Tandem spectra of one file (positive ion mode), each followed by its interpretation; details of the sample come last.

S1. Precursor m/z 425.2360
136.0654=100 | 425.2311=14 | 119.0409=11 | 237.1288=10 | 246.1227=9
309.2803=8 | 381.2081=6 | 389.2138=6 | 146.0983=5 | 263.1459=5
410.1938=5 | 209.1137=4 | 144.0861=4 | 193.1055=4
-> Tentative composition C26H33O5+. A better scan would help confirm this. Much of the strong signal is not assigned to this ion. Elutes at 2.1 min.

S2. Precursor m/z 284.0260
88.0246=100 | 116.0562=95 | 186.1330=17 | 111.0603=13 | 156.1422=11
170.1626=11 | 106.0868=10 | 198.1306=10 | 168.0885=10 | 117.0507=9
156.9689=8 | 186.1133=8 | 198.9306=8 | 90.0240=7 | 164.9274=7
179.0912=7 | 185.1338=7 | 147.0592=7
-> Unknown. Elutes at 2.1 min.

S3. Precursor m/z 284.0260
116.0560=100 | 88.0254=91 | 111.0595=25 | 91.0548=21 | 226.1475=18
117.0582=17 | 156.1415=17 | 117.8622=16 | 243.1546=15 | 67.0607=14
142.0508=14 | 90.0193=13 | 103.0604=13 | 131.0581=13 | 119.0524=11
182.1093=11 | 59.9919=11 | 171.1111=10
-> Not annotated. Elutes at 2.1 min.

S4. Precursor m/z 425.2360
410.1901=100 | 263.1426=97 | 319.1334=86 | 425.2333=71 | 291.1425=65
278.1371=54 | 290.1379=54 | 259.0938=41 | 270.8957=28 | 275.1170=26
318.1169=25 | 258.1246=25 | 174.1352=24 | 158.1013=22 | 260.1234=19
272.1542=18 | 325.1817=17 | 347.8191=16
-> Tentative composition C26H33O5+. A better scan would help confirm this. Much of the strong signal is not assigned to this ion. Elutes at 2.2 min.

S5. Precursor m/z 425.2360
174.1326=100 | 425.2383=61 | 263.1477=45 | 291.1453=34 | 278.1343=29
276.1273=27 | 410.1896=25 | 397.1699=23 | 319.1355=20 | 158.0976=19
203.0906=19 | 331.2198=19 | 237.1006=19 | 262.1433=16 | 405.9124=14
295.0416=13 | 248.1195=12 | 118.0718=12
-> By mass alone: 158.0976 C11H12N+. Elutes at 2.2 min.

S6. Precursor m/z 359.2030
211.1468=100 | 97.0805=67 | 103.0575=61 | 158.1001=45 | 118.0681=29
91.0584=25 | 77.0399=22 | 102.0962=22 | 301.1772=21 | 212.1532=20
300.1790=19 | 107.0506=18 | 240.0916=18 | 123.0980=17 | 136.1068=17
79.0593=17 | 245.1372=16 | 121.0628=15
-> By mass alone: 107.0506 C7H7O+, 77.0399 C6H5+. Elutes at 2.2 min.

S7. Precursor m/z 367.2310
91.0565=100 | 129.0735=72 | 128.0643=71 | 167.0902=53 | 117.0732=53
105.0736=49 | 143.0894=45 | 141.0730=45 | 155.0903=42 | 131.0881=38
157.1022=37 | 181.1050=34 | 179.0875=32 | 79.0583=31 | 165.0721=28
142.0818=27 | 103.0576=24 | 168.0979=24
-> Fragments: 179.0875 C14H11+, 157.1022 C12H13+. Tentative composition C24H31O3+. Much of the strong signal is not assigned to this ion. Elutes at 2.3 min.

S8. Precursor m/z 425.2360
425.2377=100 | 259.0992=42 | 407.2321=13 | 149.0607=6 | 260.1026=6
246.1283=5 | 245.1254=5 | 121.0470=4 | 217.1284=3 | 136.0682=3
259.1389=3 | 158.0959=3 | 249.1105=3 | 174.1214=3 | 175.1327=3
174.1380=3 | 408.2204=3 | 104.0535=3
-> Fragments: 259.0992 C15H15O4+, 149.0607 C9H9O2+. Tentative composition C26H33O5+. Elutes at 2.3 min.

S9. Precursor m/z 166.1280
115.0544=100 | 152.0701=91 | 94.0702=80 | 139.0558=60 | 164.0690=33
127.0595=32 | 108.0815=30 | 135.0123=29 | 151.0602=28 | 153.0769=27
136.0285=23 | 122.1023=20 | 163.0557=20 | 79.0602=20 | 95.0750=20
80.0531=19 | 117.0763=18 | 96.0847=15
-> Unknown. Elutes at 2.3 min.

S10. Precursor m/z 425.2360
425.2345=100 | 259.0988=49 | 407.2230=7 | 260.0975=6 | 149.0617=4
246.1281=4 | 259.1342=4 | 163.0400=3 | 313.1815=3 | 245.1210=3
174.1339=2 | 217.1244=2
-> Tentative composition C26H33O5+. A better scan would help confirm this. Elutes at 2.3 min.

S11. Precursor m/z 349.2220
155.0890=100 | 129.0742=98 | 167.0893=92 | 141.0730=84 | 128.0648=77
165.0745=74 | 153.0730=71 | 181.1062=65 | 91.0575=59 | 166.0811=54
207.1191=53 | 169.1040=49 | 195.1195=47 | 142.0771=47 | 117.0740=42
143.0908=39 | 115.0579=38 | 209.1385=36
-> Unassigned. Elutes at 2.3 min.

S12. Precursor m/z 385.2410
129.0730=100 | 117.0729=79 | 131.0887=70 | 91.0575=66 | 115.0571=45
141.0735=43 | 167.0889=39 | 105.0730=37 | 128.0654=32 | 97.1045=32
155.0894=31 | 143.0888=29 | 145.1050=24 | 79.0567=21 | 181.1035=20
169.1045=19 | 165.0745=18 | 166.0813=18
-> C24H33O4+; most likely C24H32O4 as [M+H]+. No structure assigned. Much of the strong signal is not assigned to this ion. Elutes at 2.3 min.

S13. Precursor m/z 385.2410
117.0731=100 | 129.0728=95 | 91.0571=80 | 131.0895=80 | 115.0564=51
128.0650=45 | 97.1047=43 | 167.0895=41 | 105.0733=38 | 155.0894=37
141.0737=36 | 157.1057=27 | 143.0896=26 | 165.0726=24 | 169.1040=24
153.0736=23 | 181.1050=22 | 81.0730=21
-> C24H33O4+; most likely C24H32O4 as [M+H]+. No structure assigned. Much of the strong signal is not assigned to this ion. Elutes at 2.3 min.

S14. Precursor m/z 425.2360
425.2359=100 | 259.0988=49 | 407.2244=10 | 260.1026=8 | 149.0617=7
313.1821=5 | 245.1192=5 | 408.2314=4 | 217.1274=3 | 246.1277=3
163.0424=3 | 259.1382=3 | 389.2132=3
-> Fragments: 407.2244 C26H31O4+, 389.2132 C26H29O3+, 313.1821 C20H25O3+, 259.0988 C15H15O4+, 245.1192 C15H17O3+, 149.0617 C9H9O2+. Tentative composition C26H33O5+. Elutes at 2.3 min.

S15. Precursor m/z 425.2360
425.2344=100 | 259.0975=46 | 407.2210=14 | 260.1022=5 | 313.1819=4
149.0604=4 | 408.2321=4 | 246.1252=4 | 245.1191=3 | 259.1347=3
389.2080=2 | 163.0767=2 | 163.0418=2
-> Fragments: 313.1819 C20H25O3+, 259.0975 C15H15O4+. Tentative composition C26H33O5+. Elutes at 2.3 min.

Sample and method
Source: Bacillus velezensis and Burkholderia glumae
Mass spectrometer: Xevo G2 Q-Tof
Preparation in this study: Extracts from agar cultures analysed by LC-MS on a Xevo G2 Q-Tof, centroid data; three injections per sample.
Sample metadata: setting: co-culture zone, B. velezensis side; treatment: co-culture with B. glumae
Study: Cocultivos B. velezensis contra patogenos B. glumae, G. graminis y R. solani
Tags: coculture
